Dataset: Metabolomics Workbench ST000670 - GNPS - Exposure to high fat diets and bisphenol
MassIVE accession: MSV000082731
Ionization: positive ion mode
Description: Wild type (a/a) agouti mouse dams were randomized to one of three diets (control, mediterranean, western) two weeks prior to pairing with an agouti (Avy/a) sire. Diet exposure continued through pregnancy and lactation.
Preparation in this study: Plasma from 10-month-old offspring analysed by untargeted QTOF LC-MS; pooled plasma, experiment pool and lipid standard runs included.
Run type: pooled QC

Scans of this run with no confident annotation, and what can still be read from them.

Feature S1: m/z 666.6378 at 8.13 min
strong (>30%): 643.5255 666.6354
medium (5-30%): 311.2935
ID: Best ion formula, uncertain: C42H84NO4+.

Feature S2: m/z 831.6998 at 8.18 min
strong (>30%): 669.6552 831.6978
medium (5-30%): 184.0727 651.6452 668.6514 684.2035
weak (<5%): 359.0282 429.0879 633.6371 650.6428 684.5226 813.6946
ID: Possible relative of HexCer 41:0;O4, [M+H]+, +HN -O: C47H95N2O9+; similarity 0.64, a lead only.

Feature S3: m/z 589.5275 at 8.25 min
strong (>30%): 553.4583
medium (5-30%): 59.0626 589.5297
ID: Best ion formula, uncertain: C37H69N2O3+. Another ion of the same compound would help confirm this. Some main peaks are unassigned, so the spectrum may be mixed.

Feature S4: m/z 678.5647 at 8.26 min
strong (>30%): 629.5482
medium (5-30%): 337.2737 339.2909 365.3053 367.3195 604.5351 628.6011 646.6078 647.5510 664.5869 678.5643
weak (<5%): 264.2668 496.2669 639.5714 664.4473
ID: Ion formula C41H76NO6+; adduct and structure open.

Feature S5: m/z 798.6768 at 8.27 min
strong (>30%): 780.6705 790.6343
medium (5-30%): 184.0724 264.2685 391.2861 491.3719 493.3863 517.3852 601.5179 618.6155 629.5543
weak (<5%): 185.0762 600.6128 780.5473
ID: Best ion formula, uncertain: C47H92NO8+.

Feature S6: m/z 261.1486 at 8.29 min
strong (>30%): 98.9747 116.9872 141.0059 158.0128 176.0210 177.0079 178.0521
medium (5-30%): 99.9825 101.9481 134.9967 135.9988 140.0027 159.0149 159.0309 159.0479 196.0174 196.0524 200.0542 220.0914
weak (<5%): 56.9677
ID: Best ion formula, uncertain: C16H21O3+. Another ion of the same compound would help confirm this. Some main peaks are unassigned, so the spectrum may be mixed.

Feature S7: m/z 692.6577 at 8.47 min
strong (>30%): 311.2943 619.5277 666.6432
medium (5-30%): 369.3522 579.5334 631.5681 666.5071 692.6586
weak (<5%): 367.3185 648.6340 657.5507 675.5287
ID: Likely inorganic or metal-containing ion. (p = 0.65)

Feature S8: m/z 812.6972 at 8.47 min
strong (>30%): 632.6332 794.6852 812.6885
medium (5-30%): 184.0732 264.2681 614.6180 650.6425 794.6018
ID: Mass differences fit H2O to 794.6852, C6H12O6 to 632.6332. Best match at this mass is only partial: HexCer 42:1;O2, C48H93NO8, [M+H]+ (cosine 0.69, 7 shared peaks).

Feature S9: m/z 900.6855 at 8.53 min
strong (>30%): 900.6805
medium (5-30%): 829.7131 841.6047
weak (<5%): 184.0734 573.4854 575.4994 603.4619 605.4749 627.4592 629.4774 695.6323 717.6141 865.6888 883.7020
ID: Tentatively the lipid PC O-44:5 (C52H96NO7P, [M+Na]+). Another ion of the same compound would help confirm this. (p = 0.50).
Peak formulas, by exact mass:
575.4994 C35H68NaO4+
841.6047 C49H87NaO7P+ (loss of C3H9N)
900.6805 precursor

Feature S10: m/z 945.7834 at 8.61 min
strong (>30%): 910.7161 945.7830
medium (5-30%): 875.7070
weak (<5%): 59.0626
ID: Best ion formula, uncertain: C57H105N2O8+. Another ion of the same compound would help confirm this.

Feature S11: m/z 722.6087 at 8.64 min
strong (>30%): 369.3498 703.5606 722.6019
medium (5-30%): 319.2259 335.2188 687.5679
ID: Ion formula C47H80NO4+; adduct and structure open. Some main peaks are unassigned, so the spectrum may be mixed.

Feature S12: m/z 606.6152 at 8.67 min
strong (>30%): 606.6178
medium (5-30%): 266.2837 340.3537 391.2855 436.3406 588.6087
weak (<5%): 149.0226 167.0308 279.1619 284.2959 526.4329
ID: Best ion formula, uncertain: C40H80NO2+. Another ion of the same compound would help confirm this. (p = 0.86).
Peak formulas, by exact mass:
266.2837 C18H36N+
284.2959 C18H38NO+
588.6087 C40H78NO+ (loss of H2O)
606.6178 precursor

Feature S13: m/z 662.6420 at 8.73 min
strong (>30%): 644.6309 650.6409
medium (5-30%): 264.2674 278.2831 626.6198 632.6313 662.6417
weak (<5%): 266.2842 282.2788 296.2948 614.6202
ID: Ion C43H84NO3+, likely [M+H]+ of C43H83NO3; structure open. Likely class: Sphingolipids. (p = 0.87).
Peak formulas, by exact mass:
264.2674 C18H34N+
278.2831 C19H36N+
614.6202 C42H80NO+ (loss of CH4O2)
626.6198 C43H80NO+ (loss of 2 H2O)
632.6313 C42H82NO2+ (loss of CH2O)
644.6309 C43H82NO2+ (loss of H2O)
662.6417 precursor

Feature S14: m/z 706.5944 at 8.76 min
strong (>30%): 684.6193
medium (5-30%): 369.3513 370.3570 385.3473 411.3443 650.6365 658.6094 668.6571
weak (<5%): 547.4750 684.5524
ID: Best ion formula, uncertain: C43H80NO6+. A better scan would help confirm this.

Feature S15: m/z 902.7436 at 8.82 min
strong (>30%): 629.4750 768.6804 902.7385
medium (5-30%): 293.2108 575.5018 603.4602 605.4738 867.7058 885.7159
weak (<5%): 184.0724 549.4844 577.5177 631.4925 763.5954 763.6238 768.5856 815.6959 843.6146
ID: Best ion formula, uncertain: C55H100NO8+.
Peak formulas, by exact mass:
293.2108 C18H29O3+
549.4844 C35H65O4+
575.5018 C37H67O4+
577.5177 C37H69O4+
603.4602 C37H63O6+
629.4750 C39H65O6+
631.4925 C39H67O6+
867.7058 C55H95O7+ (loss of H2O + NH3)
885.7159 C55H97O8+ (loss of NH3)
902.7385 precursor
